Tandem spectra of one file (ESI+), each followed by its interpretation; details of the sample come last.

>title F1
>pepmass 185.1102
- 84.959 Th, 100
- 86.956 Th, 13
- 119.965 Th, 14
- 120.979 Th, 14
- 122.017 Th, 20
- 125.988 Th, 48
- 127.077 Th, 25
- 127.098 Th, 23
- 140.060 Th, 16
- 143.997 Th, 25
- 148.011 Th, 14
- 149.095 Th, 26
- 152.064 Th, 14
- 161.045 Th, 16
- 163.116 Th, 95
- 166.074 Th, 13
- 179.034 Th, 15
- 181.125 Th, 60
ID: Formula: undetermined. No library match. Retention time: 3.7 min.

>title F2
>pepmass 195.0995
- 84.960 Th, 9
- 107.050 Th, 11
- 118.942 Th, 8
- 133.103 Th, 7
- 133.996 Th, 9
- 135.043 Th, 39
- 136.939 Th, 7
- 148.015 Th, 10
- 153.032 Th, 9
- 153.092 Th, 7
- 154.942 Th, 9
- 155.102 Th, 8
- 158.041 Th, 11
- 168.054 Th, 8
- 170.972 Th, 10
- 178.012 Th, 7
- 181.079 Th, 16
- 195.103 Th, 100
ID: By mass alone: 153.092 C9H13O2+. Formula: undetermined. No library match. Retention time: 3.8 min.

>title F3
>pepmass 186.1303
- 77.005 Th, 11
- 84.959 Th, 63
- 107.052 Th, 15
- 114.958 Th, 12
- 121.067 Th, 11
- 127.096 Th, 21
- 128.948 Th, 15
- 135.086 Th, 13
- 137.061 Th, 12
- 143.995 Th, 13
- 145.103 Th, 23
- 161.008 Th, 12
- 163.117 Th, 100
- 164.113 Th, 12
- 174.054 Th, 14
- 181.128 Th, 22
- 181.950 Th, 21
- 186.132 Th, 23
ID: Formula: undetermined. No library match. Retention time: 3.8 min.

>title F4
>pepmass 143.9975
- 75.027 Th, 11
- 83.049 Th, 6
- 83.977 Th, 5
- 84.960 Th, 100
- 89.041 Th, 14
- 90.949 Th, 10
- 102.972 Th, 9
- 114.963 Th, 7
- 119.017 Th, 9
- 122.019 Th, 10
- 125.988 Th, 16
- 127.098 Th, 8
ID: Probably not a sample metabolite as such: calcium adduct ion, CaC3H6NO3+. Retention time: 3.9 min.

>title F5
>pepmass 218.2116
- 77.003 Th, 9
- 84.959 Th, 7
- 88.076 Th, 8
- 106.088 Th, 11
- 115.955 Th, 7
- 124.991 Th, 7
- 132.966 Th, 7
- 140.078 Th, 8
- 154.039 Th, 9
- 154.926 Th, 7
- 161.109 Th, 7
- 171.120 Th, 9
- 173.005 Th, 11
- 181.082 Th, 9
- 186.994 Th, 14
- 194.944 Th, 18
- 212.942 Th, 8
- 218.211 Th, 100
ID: Tentative composition C12H28NO2+. Retention time: 4.1 min.

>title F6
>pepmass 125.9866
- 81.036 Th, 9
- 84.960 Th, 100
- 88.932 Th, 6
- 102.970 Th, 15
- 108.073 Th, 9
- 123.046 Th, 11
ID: Probably not a sample metabolite as such: calcium adduct ion, CaC3H4NO2+. Retention time: 4.2 min.

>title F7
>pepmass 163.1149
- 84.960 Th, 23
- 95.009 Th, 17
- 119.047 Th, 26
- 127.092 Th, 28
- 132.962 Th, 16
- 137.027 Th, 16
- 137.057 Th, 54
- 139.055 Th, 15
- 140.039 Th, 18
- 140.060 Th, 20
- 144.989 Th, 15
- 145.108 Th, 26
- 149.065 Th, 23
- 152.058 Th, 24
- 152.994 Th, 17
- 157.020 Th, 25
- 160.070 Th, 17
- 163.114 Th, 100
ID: Tentative composition C8H19OS+. This scan alone may not settle the call. Some main peaks are unassigned, so the spectrum may be mixed. Retention time: 4.2 min.

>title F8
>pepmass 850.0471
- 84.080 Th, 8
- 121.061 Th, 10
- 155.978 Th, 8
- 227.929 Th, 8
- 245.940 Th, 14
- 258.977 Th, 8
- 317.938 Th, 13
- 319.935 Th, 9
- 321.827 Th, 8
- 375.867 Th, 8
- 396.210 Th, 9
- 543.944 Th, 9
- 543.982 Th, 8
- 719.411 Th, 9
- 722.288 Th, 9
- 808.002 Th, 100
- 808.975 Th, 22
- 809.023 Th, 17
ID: Precursor loses C3H6 to 808.002. By mass alone: 84.080 C5H10N+. Formula: undetermined. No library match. Retention time: 4.3 min.

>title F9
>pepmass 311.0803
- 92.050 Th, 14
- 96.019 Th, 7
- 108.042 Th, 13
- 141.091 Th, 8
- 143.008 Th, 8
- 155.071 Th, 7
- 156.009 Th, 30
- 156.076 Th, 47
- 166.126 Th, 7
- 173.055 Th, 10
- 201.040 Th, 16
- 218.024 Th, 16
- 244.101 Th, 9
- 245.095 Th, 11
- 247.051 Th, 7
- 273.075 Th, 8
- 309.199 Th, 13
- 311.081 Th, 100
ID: [M+H]+ of C12H14N4O4S; best candidate, uncertain: Sulfadimethoxine, COc1cc(NS(=O)(=O)c2ccc(N)cc2)nc(OC)n1. Retention time: 4.3 min.
Peaks: m/z 92.050 C6H6N+; m/z 96.019 C3H2N3O+; m/z 141.091 C8H13O2+; m/z 143.008 C4H3N2O4+; m/z 155.071 C8H11O3+; m/z 156.009 C4H4N4OS+•; m/z 156.076 C6H10N3O2+; m/z 173.055 C6H9N2O4+; m/z 201.040 C9H5N4O2+; m/z 311.081 C12H15N4O4S+ precursor
Candidates for C12H14N4O4S [M+H]+, with the chance of each: Sulfadimethoxine, COc1cc(NS(=O)(=O)c2ccc(N)cc2)nc(OC)n1 0.57; Sulfadoxine, COc1ncnc(NS(=O)(=O)c2ccc(N)cc2)c1OC 0.14; sulphamoprine, COc1cc(OC)nc(NS(=O)(=O)c2ccc(N)cc2)n1 0.06; none of these 0.23

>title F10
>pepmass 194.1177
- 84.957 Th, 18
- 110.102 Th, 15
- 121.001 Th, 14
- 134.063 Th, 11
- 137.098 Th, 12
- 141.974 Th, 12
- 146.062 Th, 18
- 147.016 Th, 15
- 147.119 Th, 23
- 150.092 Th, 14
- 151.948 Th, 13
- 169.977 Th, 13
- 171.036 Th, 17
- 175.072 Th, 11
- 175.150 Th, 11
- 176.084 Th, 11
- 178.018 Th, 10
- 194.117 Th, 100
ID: Tentative composition C11H16NO2+. This scan alone may not settle the call. Some main peaks are unassigned, so the spectrum may be mixed. Retention time: 4.5 min.

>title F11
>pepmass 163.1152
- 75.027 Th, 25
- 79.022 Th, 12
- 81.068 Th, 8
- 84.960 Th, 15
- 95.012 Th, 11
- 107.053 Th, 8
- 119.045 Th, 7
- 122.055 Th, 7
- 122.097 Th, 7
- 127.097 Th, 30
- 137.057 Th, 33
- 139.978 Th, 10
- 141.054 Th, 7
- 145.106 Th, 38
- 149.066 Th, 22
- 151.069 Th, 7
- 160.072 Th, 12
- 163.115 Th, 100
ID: Tentative composition C8H19OS+. This scan alone may not settle the call. Retention time: 4.6 min.

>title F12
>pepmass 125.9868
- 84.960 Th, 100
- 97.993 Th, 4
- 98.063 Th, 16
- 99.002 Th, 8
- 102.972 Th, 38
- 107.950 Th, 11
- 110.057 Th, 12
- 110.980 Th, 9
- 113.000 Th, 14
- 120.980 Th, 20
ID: Likely inorganic or metal-containing ion. Retention time: 4.7 min.

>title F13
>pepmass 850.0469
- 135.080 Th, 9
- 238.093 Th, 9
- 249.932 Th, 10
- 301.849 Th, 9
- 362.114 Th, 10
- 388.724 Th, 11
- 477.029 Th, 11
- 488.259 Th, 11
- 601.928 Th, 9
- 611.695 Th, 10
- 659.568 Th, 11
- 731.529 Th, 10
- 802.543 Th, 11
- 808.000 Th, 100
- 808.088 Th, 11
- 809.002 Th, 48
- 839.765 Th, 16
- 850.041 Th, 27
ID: Precursor loses C3H6 to 808.000. Formula: undetermined. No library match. Retention time: 4.9 min.

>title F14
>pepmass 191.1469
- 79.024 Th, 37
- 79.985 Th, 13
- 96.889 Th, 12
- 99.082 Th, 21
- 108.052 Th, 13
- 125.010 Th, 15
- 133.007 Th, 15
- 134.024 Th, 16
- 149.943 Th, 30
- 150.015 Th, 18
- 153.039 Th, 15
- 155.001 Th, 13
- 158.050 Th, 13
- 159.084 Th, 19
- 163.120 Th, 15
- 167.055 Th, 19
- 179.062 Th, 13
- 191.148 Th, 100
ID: Formula: undetermined. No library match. Retention time: 4.9 min.

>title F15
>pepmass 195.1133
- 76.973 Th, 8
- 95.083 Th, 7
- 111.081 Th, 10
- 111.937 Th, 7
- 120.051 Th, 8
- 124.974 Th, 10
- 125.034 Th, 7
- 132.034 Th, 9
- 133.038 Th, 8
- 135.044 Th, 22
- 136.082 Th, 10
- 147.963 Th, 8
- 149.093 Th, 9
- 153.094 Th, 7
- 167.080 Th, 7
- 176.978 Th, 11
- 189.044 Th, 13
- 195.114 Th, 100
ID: Tentative composition C10H15N2O2+. Retention time: 5.0 min.

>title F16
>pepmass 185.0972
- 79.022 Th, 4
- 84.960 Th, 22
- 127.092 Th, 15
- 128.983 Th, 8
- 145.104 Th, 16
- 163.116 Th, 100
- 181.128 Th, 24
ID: The ion is C13H13O+. This scan alone may not settle the call. Some main peaks are unassigned, so the spectrum may be mixed. Retention time: 5.1 min.

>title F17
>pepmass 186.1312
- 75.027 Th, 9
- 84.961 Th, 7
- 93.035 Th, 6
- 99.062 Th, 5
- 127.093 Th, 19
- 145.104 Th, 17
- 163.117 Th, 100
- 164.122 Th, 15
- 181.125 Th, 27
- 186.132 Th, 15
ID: Tentative composition C10H20NS+. Possibly formed in the source. Some main peaks are unassigned, so the spectrum may be mixed. Retention time: 5.1 min.

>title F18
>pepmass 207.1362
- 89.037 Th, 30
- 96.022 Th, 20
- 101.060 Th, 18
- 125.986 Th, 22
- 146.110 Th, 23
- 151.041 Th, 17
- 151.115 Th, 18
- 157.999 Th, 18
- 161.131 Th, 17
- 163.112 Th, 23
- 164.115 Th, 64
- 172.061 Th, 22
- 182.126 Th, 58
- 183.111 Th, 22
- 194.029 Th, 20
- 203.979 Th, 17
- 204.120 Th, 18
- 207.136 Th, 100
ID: Precursor loses CH2O2 to 161.131. By mass alone: 163.112 C11H15O+, 101.060 C5H9O2+. Formula: undetermined. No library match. Retention time: 5.1 min.

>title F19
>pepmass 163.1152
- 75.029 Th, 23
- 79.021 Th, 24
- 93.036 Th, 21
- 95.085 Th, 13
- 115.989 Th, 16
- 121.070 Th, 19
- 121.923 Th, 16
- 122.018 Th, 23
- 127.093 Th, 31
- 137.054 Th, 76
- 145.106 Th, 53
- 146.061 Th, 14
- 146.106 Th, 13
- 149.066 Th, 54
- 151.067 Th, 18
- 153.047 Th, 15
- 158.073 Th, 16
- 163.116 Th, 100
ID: Tentative composition C8H19OS+. This spectrum alone may not be enough to confirm it. Some main peaks are unassigned, so the spectrum may be mixed. Retention time: 5.2 min.

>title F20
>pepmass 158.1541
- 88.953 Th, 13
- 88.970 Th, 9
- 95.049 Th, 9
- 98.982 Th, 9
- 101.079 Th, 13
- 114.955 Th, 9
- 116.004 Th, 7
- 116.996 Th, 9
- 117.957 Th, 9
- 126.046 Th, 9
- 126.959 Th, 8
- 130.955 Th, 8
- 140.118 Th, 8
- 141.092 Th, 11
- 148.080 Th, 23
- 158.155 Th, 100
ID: Tentative composition C9H20NO+. Retention time: 5.8 min.

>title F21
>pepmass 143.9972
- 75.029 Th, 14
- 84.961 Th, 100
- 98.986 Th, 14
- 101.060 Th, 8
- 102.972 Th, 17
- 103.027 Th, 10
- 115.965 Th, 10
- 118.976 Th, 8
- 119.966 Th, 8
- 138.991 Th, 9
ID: Likely inorganic or metal-containing ion. Retention time: 5.8 min.

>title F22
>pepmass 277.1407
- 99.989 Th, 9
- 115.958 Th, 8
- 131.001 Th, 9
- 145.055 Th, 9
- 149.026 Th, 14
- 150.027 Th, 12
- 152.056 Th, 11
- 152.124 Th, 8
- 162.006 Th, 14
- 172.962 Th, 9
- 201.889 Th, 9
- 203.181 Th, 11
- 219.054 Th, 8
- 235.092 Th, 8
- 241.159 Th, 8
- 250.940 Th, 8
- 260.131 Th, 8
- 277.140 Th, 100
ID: The ion is C14H22NaO4+. Another ion of the same compound would help confirm this. Retention time: 5.9 min.

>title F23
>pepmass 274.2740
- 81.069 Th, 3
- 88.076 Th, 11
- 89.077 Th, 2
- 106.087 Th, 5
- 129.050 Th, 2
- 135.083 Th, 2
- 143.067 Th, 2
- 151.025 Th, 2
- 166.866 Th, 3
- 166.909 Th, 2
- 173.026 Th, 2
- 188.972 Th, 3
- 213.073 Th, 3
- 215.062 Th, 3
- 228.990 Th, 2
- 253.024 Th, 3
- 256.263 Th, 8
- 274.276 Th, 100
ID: The ion is C16H36NO2+. Retention time: 6.2 min.

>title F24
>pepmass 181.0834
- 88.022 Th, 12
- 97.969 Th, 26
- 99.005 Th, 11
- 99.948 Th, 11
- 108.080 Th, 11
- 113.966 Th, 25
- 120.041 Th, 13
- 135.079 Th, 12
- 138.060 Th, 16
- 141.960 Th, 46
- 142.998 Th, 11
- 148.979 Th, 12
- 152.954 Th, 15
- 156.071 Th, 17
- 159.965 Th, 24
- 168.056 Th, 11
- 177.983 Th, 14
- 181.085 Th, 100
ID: Precursor loses CH2O2 to 135.079. By mass alone: 108.080 C7H10N+. Formula: undetermined. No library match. Retention time: 6.2 min.

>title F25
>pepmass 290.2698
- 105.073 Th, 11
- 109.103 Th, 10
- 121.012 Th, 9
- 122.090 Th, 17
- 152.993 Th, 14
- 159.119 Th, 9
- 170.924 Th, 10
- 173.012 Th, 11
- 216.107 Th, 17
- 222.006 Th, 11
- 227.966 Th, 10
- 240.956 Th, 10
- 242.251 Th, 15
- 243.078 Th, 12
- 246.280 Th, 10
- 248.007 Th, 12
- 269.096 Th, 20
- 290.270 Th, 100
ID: Tentative composition C16H36NO3+. This scan alone may not settle the call. Some main peaks are unassigned, so the spectrum may be mixed. Retention time: 6.3 min.

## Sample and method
Instrument: maXis 4G
This injection: run type: blank
Title: Nobel twin study blood plasma
Repository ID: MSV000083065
